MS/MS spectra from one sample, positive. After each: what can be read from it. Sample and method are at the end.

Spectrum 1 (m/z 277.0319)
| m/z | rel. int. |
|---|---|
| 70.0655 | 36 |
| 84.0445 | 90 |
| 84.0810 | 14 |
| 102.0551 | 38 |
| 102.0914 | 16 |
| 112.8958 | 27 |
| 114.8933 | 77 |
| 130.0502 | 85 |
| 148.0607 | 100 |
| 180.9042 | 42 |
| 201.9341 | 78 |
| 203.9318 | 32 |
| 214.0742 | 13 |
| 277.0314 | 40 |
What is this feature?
Low-mass fragments fit 130.0502 C5H8NO3+, 102.0551 C4H8NO2+, 84.0445 C4H6NO+, 70.0655 C4H8N+. It comes off at 21 s.

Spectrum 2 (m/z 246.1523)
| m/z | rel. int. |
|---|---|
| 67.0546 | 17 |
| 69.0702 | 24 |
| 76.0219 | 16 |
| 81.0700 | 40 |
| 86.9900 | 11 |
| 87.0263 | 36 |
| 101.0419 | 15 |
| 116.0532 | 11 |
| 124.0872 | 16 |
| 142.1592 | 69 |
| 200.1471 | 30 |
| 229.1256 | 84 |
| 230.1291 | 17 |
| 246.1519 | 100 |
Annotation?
Tentatively 2-octyl-1,3-thiazolidine-4-carboxylic acid, CCCCCCCCC1NC(C(=O)O)CS1 (C12H23NO2S, [M+H]+). Likely class: Carboxylic acids and derivatives. (p = 0.70). It comes off at 231 s.
Peak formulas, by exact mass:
- 67.0546 = C5H7+
- 69.0702 = C5H9+
- 76.0219 = C2H6NS+
- 81.0700 = C6H9+
- 86.9900 = C3H3OS+
- 87.0263 = C4H7S+
- 101.0419 = C5H9S+
- 116.0532 = C5H10NS+
- 142.1592 = C9H20N+
- 200.1471 = C11H22NS+ (loss of CH2O2)
- 229.1256 = C12H21O2S+ (loss of NH3)
- 246.1519 = C12H24NO2S+ precursor
Ranked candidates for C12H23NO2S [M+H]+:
- 70% 2-octyl-1,3-thiazolidine-4-carboxylic acid, CCCCCCCCC1NC(C(=O)O)CS1
- 30% none of these

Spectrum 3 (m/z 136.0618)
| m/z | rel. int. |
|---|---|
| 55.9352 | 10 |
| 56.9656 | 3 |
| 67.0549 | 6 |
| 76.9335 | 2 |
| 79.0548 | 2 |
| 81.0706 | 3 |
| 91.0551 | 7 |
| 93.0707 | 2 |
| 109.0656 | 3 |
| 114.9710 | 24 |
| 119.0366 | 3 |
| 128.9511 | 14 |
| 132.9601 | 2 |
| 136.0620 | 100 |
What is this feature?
Ion formula probably C5H6N5+. It comes off at 92 s.

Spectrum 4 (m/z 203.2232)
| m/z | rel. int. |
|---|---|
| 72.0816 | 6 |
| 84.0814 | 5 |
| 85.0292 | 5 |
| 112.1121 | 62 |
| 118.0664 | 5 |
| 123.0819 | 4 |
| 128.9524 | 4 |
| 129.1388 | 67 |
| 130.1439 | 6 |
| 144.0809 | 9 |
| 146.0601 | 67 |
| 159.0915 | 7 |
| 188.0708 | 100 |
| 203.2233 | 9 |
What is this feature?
Ion formula C10H27N4+; adduct and structure open. Much of the strong signal is not assigned to this ion. It comes off at 90 s.

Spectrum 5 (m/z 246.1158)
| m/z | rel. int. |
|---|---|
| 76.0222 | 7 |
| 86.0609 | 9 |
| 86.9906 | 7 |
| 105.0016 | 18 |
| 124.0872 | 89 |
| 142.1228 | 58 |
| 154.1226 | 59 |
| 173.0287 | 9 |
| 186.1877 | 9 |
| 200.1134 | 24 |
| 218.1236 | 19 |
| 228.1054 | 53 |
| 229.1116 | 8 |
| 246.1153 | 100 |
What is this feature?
Ion formula C11H20NO3S+; adduct and structure open. Likely class: Carboxylic acids and derivatives. (p = 0.98). It comes off at 198 s.
Peak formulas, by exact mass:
- 76.0222 = C2H6NS+
- 86.0609 = C4H8NO+
- 86.9906 = C3H3OS+
- 105.0016 = C3H5O2S+
- 142.1228 = C8H16NO+
- 154.1226 = C9H16NO+ (loss of C2H4O2S)
- 228.1054 = C11H18NO2S+ (loss of H2O)
- 246.1153 = C11H20NO3S+ precursor

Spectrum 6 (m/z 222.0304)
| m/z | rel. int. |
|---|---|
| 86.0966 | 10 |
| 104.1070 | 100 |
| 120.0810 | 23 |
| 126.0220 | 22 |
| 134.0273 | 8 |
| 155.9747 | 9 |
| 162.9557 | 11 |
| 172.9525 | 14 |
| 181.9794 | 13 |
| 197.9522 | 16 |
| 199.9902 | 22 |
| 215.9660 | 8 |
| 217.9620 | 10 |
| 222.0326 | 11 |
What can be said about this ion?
Likely formula C5H14NO4P ([M+K]+, ion C5H14KNO4P+). (p = 0.72). It comes off at 46 s.
Peak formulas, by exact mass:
- 86.0966 = C5H12N+
- 104.1070 = C5H14NO+
- 162.9557 = C2H5KO4P+ (loss of C3H9N)
Ranked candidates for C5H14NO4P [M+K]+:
- 15% Phosphocholine, C[N+](C)(C)CCOP(=O)([O-])O
- 85% none of these

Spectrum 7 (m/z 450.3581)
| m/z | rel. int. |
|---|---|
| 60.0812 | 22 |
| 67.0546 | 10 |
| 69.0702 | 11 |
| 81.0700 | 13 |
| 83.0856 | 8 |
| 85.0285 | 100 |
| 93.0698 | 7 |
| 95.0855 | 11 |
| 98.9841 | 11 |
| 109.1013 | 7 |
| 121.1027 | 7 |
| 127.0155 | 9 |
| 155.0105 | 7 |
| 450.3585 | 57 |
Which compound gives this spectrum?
Likely formula C27H48NO4 ([M]+, ion C27H48NO4+). Likely class: Fatty Acyls. A better scan would help confirm this. (p = 0.72). It comes off at 317 s.
Peak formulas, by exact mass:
- 60.0812 = C3H10N+
- 67.0546 = C5H7+
- 69.0702 = C5H9+
- 81.0700 = C6H9+
- 83.0856 = C6H11+
- 85.0285 = C4H5O2+
- 93.0698 = C7H9+
- 95.0855 = C7H11+
- 109.1013 = C8H13+
- 450.3585 = C27H48NO4+ precursor

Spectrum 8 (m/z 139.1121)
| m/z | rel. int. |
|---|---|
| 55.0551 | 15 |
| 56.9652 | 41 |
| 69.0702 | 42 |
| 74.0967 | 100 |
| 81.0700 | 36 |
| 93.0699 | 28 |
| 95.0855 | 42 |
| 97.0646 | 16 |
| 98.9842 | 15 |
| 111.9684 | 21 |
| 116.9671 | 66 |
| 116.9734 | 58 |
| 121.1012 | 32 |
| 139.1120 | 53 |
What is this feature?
Ion formula C9H15O+; adduct and structure open. Much of the strong signal is not assigned to this ion. It comes off at 174 s.

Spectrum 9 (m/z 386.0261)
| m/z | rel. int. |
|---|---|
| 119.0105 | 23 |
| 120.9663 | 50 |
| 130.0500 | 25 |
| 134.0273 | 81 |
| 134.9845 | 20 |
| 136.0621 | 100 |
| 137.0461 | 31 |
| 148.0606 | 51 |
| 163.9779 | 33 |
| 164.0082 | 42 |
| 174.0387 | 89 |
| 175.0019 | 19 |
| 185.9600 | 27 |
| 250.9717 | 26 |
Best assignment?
Low-mass fragments fit 130.0500 C5H8NO3+. It comes off at 24 s.

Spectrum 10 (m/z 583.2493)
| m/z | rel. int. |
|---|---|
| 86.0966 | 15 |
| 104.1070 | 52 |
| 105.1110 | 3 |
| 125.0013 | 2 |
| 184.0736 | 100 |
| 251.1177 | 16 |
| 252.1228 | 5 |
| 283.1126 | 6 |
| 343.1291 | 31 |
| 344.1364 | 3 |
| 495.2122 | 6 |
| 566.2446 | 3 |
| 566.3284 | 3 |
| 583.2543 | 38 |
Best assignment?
Low-mass fragments fit 104.1070 C5H14NO+, 86.0966 C5H12N+. It comes off at 272 s.

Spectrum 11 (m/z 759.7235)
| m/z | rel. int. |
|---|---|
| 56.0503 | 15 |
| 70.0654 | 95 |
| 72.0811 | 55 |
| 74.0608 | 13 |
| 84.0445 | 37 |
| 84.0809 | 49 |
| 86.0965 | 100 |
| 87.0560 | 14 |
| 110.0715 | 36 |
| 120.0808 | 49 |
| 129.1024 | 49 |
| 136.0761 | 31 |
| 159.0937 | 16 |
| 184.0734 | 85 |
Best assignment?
Low-mass fragments fit 120.0808 C8H10N+, 87.0560 C3H7N2O+, 86.0965 C5H12N+, 84.0809 C5H10N+, 84.0445 C4H6NO+, 74.0608 C3H8NO+, 72.0811 C4H10N+, 70.0654 C4H8N+, 56.0503 C3H6N+. It comes off at 212 s.

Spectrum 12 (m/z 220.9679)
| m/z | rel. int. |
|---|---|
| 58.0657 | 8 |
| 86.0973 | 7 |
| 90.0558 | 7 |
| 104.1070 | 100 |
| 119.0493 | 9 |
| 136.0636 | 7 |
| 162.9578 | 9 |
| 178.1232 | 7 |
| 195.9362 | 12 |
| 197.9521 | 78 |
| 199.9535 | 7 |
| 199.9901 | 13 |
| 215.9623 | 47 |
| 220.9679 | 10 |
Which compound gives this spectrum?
Unassigned. It comes off at 53 s.

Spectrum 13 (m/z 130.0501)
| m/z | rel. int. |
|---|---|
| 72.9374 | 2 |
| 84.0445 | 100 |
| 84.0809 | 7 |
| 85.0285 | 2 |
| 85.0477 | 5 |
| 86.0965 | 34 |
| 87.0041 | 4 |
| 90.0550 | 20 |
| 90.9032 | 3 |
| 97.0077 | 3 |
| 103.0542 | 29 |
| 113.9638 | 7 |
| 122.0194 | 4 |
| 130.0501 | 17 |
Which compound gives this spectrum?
Tentatively Pyroglutamic acid, O=C1CCC(C(=O)O)N1 (C5H7NO3, [M+H]+). Likely class: Carboxylic acids and derivatives. (p = 0.67). It comes off at 36 s.
Peak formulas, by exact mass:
- 84.0445 = C4H6NO+ (loss of CH2O2)
- 130.0501 = C5H8NO3+ precursor
Ranked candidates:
- 67% Pyroglutamic acid, O=C1CCC(C(=O)O)N1 as [M+H]+
- 5% glutamic acid, NC(CCC(=O)O)C(=O)O as [M+H-H2O]+
- 28% none of these

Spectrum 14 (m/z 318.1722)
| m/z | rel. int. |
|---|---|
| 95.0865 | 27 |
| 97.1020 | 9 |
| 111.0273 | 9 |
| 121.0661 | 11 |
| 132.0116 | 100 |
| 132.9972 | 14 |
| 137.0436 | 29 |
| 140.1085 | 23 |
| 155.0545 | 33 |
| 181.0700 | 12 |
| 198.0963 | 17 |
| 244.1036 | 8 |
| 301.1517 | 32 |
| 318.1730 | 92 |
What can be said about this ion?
Low-mass fragments fit 97.1020 C7H13+, 95.0865 C7H11+. It comes off at 223 s.

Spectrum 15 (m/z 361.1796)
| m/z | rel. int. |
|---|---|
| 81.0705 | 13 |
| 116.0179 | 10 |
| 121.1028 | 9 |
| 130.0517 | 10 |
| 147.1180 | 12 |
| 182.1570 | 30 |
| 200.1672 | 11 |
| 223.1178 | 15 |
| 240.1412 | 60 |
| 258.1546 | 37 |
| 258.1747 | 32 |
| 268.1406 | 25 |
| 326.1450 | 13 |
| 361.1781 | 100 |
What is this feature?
Low-mass fragments fit 147.1180 C11H15+, 81.0705 C6H9+. It comes off at 199 s.

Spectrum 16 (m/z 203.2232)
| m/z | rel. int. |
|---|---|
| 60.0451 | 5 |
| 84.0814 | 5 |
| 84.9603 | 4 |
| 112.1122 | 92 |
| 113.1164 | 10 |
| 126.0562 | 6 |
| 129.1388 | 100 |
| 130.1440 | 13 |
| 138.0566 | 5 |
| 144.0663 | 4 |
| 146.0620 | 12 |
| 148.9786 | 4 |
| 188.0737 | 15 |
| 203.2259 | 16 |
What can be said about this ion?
[M+H]+ of C10H26N4; probably Spermine, NCCCNCCCCNCCCN or a near isomer. Much of the strong signal is not assigned to this ion. It comes off at 117 s.

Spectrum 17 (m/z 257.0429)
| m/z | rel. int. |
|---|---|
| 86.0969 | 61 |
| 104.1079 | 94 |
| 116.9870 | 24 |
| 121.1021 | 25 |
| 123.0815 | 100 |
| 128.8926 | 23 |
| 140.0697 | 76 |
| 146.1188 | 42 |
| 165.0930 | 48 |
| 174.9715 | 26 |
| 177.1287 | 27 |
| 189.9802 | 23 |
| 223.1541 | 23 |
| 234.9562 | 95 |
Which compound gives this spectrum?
No annotation. It comes off at 157 s.

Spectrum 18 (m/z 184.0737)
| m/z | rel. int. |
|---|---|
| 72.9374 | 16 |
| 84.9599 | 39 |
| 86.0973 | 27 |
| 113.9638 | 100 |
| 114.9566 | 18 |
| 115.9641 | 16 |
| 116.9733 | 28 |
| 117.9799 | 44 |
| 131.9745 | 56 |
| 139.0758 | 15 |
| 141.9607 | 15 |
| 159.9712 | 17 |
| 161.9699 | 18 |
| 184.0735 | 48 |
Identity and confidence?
Ion formula C5H15NO4P+; adduct and structure open. Much of the strong signal is not assigned to this ion. It comes off at 99 s.

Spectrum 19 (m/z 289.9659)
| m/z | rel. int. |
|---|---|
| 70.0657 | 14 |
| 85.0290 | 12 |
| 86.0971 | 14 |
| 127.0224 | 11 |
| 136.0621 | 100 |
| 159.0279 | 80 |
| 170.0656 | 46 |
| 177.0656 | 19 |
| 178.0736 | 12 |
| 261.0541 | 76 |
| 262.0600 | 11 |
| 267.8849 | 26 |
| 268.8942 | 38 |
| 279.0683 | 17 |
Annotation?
Low-mass fragments fit 86.0971 C5H12N+, 85.0290 C4H5O2+, 70.0657 C4H8N+. It comes off at 70 s.

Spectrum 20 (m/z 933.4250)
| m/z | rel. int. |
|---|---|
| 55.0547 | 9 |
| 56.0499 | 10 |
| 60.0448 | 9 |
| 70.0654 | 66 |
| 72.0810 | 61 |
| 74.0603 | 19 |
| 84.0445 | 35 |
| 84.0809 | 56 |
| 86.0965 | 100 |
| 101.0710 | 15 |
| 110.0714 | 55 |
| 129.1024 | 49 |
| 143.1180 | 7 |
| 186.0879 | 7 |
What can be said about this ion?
Low-mass fragments fit 101.0710 C4H9N2O+, 86.0965 C5H12N+, 84.0809 C5H10N+, 84.0445 C4H6NO+, 74.0603 C3H8NO+, 72.0810 C4H10N+, 70.0654 C4H8N+, 60.0448 C2H6NO+, 56.0499 C3H6N+, 55.0547 C4H7+. It comes off at 174 s.

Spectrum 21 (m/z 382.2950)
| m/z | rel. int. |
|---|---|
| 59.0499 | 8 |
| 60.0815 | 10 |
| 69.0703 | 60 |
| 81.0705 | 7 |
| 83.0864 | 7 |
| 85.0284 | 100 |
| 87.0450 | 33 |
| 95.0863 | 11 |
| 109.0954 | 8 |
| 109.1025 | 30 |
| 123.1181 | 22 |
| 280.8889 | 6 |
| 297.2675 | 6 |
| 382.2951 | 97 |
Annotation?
Ion formula probably C22H40NO4+. (p = 0.80). It comes off at 282 s.
Peak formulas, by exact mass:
- 59.0499 = C3H7O+
- 60.0815 = C3H10N+
- 69.0703 = C5H9+
- 81.0705 = C6H9+
- 83.0864 = C6H11+
- 85.0284 = C4H5O2+
- 87.0450 = C4H7O2+
- 95.0863 = C7H11+
- 382.2951 = C22H40NO4+ precursor

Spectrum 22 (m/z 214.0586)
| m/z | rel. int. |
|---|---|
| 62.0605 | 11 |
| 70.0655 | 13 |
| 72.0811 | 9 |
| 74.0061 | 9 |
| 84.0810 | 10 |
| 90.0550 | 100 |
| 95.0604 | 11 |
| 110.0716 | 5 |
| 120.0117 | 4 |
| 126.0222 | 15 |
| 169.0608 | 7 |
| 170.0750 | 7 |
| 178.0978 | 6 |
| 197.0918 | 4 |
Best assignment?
Tentatively Citrulline, NC(=O)NCCCC(N)C(=O)O (C6H13N3O3, [M+K]+). The call may need more than this one scan. (p = 0.59). It comes off at 22 s.
Peak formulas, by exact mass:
- 62.0605 = C2H8NO+
- 70.0655 = C4H8N+
- 72.0811 = C4H10N+
- 84.0810 = C5H10N+
- 90.0550 = C3H8NO2+
- 95.0604 = C5H7N2+
- 110.0716 = C5H8N3+
Ranked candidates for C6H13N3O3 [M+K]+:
- 59% Citrulline, NC(=O)NCCCC(N)C(=O)O
- 41% none of these

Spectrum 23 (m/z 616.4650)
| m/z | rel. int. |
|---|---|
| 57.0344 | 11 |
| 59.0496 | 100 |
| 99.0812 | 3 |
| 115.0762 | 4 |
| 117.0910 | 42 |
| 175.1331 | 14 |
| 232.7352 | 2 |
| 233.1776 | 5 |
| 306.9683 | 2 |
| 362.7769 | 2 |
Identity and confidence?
Likely PPG (10), CC(O)COC(C)COC(C)COC(C)COC(C)COC(C)COC(C)COC(C)COC(C)COC(C)CO (C30H62O11, [M+NH4]+). Likely class: Organooxygen compounds. (p = 0.81). It comes off at 276 s.
Peak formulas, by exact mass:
- 57.0344 = C3H5O+
- 59.0496 = C3H7O+
- 115.0762 = C6H11O2+
- 117.0910 = C6H13O2+
- 175.1331 = C9H19O3+
Ranked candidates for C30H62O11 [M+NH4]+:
- 81% PPG (10), CC(O)COC(C)COC(C)COC(C)COC(C)COC(C)COC(C)COC(C)COC(C)COC(C)CO
- 6% CC(O)COC(C)COC(C)COC(C)COC(C)COCC(C)OCC(C)OCC(C)OCC(C)OCC(C)O
- 13% none of these

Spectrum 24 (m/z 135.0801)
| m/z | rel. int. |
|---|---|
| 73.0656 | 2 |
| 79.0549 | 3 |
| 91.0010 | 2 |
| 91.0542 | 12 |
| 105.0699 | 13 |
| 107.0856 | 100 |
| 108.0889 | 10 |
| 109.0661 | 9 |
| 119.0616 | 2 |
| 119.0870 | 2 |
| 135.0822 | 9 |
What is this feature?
Likely formula C9H10O ([M+H]+, ion C9H11O+). Likely class: Benzene and substituted derivatives. (p = 0.88). It comes off at 296 s.
Peak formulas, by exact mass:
- 91.0542 = C7H7+ (loss of C2H4O)
- 105.0699 = C8H9+ (loss of CH2O)
- 107.0856 = C8H11+ (loss of CO)
Ranked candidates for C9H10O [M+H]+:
- 15% 3,4-Dimethylbenzaldehyde, Cc1ccc(C=O)cc1C
- 7% 2,4-Dimethylbenzaldehyde, Cc1ccc(C=O)c(C)c1
- 4% 3,5-Dimethylbenzaldehyde, Cc1cc(C)cc(C=O)c1
- 74% none of these

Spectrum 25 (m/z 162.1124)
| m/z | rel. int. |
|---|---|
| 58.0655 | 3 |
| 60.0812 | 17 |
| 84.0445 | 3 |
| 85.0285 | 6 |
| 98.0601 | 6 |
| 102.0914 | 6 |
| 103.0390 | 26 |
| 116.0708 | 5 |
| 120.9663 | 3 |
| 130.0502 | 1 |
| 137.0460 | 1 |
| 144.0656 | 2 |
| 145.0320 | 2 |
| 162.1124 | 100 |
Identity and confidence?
Ion formula C7H16NO3+; adduct and structure open. A better scan would help confirm this. (p = 0.97). It comes off at 29 s.
Peak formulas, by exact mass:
- 58.0655 = C3H8N+
- 60.0812 = C3H10N+
- 84.0445 = C4H6NO+ (loss of C3H10O2)
- 85.0285 = C4H5O2+ (loss of C3H11NO)
- 98.0601 = C5H8NO+ (loss of C2H8O2)
- 102.0914 = C5H12NO+ (loss of C2H4O2)
- 103.0390 = C4H7O3+ (loss of C3H9N)
- 116.0708 = C5H10NO2+ (loss of C2H6O)
- 162.1124 = C7H16NO3+ precursor

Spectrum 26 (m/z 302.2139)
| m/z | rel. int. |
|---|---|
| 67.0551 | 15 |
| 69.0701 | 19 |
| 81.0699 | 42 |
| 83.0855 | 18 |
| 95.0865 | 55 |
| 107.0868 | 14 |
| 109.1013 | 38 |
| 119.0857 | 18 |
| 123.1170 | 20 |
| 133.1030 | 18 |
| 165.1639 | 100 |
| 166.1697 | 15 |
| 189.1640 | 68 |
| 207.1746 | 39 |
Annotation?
Ion formula probably C16H32NO2S+. (p = 0.81). It comes off at 270 s.
Peak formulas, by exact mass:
- 67.0551 = C5H7+
- 69.0701 = C5H9+
- 81.0699 = C6H9+
- 83.0855 = C6H11+
- 95.0865 = C7H11+
- 109.1013 = C8H13+
- 119.0857 = C9H11+
- 123.1170 = C9H15+
- 165.1639 = C12H21+
- 189.1640 = C14H21+
- 207.1746 = C14H23O+ (loss of C2H9NOS)

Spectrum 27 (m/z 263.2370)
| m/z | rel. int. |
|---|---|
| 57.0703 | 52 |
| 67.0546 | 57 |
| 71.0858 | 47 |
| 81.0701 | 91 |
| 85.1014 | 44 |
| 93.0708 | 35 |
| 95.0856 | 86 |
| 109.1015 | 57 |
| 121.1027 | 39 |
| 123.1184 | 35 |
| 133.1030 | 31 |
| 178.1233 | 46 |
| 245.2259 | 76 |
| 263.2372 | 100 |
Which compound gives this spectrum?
Ion formula C18H31O+; adduct and structure open. Likely class: Fatty Acyls. (p = 1.00). It comes off at 308 s.
Peak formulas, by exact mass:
- 57.0703 = C4H9+
- 67.0546 = C5H7+
- 71.0858 = C5H11+
- 81.0701 = C6H9+
- 85.1014 = C6H13+
- 93.0708 = C7H9+
- 95.0856 = C7H11+
- 109.1015 = C8H13+
- 245.2259 = C18H29+ (loss of H2O)
- 263.2372 = C18H31O+ precursor

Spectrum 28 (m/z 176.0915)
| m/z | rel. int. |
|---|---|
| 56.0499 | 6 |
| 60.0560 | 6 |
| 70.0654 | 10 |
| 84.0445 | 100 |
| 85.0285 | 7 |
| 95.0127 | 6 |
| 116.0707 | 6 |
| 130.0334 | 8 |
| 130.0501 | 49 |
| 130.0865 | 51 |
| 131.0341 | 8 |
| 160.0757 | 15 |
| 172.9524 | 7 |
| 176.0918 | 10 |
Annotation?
Likely Poly(gamma-ethyl L-glutamate), CCOC(=O)CCC(N)C(=O)O (C7H13NO4, [M+H]+). Likely class: Carboxylic acids and derivatives. (p = 0.74). It comes off at 28 s.
Peak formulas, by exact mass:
- 56.0499 = C3H6N+
- 70.0654 = C4H8N+
- 84.0445 = C4H6NO+ (loss of C3H8O3)
- 85.0285 = C4H5O2+ (loss of C3H9NO2)
- 95.0127 = C5H3O2+ (loss of C2H11NO2)
- 116.0707 = C5H10NO2+ (loss of C2H4O2)
- 130.0501 = C5H8NO3+ (loss of C2H6O)
- 130.0865 = C6H12NO2+ (loss of CH2O2)
- 131.0341 = C5H7O4+ (loss of C2H7N)
- 176.0918 = C7H14NO4+ precursor
Ranked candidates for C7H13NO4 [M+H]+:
- 74% Poly(gamma-ethyl L-glutamate), CCOC(=O)CCC(N)C(=O)O
- 26% none of these

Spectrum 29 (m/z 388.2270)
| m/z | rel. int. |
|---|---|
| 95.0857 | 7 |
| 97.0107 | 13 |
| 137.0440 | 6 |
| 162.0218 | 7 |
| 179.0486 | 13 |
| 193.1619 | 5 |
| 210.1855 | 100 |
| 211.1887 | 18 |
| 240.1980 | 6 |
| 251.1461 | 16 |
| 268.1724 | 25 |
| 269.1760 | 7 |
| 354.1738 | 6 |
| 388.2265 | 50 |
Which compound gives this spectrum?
Low-mass fragments fit 95.0857 C7H11+. Tentative formulas, best first: C18H34N3O4S+ (score 0.13, explains 71%). It comes off at 206 s.

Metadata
Species: Mus musculus
Acquired on: Q-Exactive
Preparation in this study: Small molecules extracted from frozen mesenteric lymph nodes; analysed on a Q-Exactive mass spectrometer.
This injection: medium: high-fat diet; genotype: LDLR knockout; time: 8 weeks; material: mesenteric lymph node; latitude and longitude as deposited: 32.84 N, 117.26 W; treatment: room air control
Dataset: Mouse Mesenteric Lymph Node Metabolites
Keywords: Mouse, Lymph Node
